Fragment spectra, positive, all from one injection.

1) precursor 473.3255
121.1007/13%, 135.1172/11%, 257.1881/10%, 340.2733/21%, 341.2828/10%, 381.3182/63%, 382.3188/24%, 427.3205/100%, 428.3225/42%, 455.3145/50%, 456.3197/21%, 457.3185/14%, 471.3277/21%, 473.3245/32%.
Likely formula C29H44O5 ([M+H]+, ion C29H45O5+). Observed at 375 s.

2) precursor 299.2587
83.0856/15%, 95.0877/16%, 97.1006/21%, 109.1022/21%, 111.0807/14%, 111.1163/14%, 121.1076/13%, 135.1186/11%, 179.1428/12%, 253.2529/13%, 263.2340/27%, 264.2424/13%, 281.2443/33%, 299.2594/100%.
Precursor loses CH2O2 to 253.2529. Small ions: 111.1163 C8H15+, 111.0807 C7H11O+, 97.1006 C7H13+, 83.0856 C6H11+. No formula scored well. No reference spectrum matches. Observed at 381 s.

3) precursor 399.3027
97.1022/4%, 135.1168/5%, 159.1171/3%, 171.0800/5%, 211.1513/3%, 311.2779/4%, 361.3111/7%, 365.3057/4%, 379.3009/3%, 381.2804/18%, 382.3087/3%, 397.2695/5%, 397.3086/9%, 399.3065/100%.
Small ions: 159.1171 C12H15+, 135.1168 C10H15+. No formula scored well. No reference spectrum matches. Observed at 410 s.

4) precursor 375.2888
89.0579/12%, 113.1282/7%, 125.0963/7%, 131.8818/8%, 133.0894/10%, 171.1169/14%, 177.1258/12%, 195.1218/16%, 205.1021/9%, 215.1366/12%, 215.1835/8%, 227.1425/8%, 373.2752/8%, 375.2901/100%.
Small ions: 171.1169 C13H15+, 125.0963 C8H13O+. No formula scored well. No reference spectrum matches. Observed at 410 s.

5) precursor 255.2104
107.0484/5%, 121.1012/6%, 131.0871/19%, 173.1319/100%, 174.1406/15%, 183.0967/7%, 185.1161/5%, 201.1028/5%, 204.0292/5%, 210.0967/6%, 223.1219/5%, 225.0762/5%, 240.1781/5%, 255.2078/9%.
Ion formula probably C19H27+. Confidence 0.60. Observed at 378 s.
Annotated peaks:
121.1012 C9H13+
173.1319 C13H17+ (loss of C6H10)
174.1406 C13H18+•
255.2078 C19H27+ (precursor)

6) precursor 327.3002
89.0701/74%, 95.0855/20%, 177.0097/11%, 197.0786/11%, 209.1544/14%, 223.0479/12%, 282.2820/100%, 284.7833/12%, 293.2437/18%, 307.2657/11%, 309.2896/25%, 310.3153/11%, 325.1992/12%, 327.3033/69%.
Precursor loses H2O to 309.2896. Small ions: 95.0855 C7H11+, 89.0701 C3H9N2O+. No formula scored well. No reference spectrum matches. Observed at 386 s.

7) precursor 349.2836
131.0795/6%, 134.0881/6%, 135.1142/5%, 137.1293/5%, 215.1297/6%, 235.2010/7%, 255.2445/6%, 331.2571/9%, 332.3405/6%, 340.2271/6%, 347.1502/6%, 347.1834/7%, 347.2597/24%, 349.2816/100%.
Ion formula C19H38N2NaO2+; adduct and structure open. Another ion of the same compound would help confirm this. Observed at 387 s.

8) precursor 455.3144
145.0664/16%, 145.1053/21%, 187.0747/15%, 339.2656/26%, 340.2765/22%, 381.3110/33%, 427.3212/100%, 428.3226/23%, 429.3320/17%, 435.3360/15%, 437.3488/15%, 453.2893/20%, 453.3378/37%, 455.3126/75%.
Ion formula C29H43O4+; adduct and structure open. A better scan would help confirm this. Much of the strong signal is not assigned to this ion. Observed at 373 s.

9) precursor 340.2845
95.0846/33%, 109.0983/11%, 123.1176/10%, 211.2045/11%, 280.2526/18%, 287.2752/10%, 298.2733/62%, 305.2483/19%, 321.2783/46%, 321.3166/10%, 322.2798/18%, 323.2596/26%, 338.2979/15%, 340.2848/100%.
Ion formula C20H38NO3+; adduct and structure open. Observed at 395 s.

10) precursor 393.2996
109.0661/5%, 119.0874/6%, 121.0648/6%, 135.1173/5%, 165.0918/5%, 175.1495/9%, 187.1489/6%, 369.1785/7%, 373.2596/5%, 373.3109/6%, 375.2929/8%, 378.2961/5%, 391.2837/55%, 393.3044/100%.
Small ions: 135.1173 C10H15+, 121.0648 C8H9O+. Ranked ion formulas (unconfirmed): C24H41O4+, score 0.49. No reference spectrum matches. Observed at 376 s.

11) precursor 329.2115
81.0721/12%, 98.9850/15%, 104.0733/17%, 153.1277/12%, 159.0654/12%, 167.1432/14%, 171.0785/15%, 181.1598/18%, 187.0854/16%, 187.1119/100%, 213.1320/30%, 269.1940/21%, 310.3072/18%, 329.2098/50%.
Likely formula C21H28O3 ([M+H]+, ion C21H29O3+). Observed at 380 s.

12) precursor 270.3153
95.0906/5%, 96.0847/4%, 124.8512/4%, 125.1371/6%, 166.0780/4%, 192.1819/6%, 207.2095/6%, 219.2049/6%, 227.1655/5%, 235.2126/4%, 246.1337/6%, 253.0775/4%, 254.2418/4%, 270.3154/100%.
Ion formula probably C18H40N+. Observed at 391 s.

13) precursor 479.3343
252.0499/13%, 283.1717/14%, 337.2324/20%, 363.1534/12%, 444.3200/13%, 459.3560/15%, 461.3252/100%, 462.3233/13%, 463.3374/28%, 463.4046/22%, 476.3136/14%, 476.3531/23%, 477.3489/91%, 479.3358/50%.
Ion formula probably C26H48NaO6+. Observed at 402 s.

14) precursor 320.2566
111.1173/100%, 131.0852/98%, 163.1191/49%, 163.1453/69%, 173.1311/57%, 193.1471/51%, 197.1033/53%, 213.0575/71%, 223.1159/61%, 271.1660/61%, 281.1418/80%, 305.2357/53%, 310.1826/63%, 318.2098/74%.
Ion formula probably C20H34NO2+. A better scan would help confirm this. Observed at 378 s.

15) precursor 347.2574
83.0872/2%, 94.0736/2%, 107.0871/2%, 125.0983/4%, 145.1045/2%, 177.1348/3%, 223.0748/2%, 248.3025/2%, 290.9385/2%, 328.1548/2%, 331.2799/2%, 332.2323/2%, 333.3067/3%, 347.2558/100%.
Ion formula probably C20H36NaO3+. Another ion of the same compound would help confirm this. Observed at 404 s.

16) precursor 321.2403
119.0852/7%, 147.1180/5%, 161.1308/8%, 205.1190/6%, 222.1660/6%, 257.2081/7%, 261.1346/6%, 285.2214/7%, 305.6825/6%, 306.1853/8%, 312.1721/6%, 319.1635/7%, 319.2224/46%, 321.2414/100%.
Small ions: 119.0852 C9H11+. No formula scored well. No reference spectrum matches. Observed at 381 s.

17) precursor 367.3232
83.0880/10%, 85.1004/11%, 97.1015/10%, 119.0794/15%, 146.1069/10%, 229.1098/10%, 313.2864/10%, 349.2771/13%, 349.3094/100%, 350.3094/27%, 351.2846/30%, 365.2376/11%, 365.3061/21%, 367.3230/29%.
Small ions: 97.1015 C7H13+, 85.1004 C6H13+. No formula scored well. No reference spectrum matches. Observed at 392 s.

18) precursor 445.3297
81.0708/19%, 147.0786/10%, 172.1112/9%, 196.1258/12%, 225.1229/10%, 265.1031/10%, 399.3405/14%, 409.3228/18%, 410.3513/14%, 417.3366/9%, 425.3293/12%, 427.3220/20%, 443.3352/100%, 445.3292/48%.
Ion formula probably C28H45O4+. A better scan would help confirm this. Observed at 399 s.

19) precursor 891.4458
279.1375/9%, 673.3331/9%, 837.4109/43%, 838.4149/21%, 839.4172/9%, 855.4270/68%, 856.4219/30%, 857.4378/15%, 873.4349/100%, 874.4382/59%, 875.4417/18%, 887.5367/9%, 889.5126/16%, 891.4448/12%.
Precursor loses H2O to 873.4349, 3 H2O to 837.4109. No formula scored well. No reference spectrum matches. Observed at 390 s.

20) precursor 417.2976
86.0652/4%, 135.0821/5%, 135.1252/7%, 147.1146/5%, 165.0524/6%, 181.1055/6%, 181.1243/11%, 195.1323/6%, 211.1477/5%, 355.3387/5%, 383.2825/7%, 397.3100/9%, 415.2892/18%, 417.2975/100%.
No formula scored well. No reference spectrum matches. Observed at 409 s.

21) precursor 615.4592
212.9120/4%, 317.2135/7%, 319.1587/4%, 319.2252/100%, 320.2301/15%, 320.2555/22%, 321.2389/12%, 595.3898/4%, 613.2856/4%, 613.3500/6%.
Ion formula probably C36H64NaO6+. Confidence 0.60. Observed at 370 s.
Annotated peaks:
321.2389 C18H34NaO3+

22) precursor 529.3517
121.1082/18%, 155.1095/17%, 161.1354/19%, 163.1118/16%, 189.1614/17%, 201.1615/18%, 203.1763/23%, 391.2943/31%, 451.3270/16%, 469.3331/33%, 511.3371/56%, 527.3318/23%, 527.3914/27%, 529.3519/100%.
Ion formula C32H49O6+; adduct and structure open. A better scan would help confirm this. Much of the strong signal is not assigned to this ion. Observed at 398 s.

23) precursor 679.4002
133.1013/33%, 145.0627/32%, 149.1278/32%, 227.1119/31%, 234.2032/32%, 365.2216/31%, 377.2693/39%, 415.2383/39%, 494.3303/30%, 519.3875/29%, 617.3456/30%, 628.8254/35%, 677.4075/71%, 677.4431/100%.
Small ions: 149.1278 C6H17N2O2+, 133.1013 C10H13+. No formula scored well. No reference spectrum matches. Observed at 384 s.

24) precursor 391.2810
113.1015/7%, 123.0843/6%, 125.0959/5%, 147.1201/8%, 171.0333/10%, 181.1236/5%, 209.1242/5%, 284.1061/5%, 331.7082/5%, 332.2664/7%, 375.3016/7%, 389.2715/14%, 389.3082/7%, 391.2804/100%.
Small ions: 125.0959 C8H13O+. No formula scored well. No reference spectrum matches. Observed at 390 s.

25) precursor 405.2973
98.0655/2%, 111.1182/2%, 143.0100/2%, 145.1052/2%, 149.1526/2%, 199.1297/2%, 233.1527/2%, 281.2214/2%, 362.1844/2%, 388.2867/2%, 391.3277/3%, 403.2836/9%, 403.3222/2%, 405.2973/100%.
No formula scored well. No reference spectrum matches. Observed at 405 s.

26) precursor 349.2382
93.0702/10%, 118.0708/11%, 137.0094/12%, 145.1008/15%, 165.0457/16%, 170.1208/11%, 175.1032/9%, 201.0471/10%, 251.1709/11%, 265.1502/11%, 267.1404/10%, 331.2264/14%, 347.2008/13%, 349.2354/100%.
Ion formula probably C21H33O4+. Observed at 361 s.

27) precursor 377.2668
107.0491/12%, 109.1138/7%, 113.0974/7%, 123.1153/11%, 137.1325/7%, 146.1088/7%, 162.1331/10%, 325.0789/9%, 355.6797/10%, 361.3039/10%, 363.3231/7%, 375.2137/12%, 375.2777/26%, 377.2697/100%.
Small ions: 137.1325 C10H17+, 107.0491 C7H7O+. No formula scored well. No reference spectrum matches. Observed at 396 s.

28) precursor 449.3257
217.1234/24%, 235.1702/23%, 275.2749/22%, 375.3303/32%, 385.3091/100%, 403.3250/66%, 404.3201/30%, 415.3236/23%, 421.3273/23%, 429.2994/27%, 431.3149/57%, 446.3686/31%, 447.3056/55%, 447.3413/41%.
Ion formula C27H45O5+; adduct and structure open. Observed at 389 s.

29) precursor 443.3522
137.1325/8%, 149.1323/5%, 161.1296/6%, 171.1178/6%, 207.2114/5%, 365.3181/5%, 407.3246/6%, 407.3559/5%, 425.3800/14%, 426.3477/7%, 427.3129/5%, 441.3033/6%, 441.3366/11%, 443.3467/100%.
Small ions: 149.1323 C11H17+, 137.1325 C10H17+. No formula scored well. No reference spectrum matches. Observed at 404 s.
